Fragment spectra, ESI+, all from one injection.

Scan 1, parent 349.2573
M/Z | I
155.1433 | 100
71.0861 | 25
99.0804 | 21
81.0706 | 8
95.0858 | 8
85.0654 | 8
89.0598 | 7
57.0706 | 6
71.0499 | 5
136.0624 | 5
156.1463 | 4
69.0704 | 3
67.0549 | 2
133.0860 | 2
Tentative composition C18H37O6+. This scan alone may not settle the call.
Peak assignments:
- 57.0706 C4H9+
- 71.0499 C4H7O+
- 71.0861 C5H11+
- 81.0706 C6H9+
- 85.0654 C5H9O+
- 89.0598 C4H9O2+
- 95.0858 C7H11+
- 99.0804 C6H11O+
- 155.1433 C10H19O+

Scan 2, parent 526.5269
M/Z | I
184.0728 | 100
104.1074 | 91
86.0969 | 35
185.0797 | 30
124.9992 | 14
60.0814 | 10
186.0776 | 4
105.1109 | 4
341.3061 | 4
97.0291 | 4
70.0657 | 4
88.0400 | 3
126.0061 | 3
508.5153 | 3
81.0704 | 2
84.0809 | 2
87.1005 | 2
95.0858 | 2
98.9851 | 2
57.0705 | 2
Fragments with one fitting formula: 104.1074 C5H14NO+, 86.0969 C5H12N+, 60.0814 C3H10N+. Possible markers: 104.1074 (choline).

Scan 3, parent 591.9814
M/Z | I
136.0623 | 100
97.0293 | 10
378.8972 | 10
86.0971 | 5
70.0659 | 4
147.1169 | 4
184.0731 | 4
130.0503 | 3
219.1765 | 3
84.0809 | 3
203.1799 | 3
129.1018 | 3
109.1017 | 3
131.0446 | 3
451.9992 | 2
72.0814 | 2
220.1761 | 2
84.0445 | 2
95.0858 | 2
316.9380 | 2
Fragments with one fitting formula: 136.0623 C5H6N5+, 97.0293 C5H5O2+. Possible markers: 136.0623 (protonated adenine).

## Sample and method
Species named by the depositors: Rattus norvegicus
Mass spectrometer: Thermo Q Exactive HF-X Orbitrap
Method: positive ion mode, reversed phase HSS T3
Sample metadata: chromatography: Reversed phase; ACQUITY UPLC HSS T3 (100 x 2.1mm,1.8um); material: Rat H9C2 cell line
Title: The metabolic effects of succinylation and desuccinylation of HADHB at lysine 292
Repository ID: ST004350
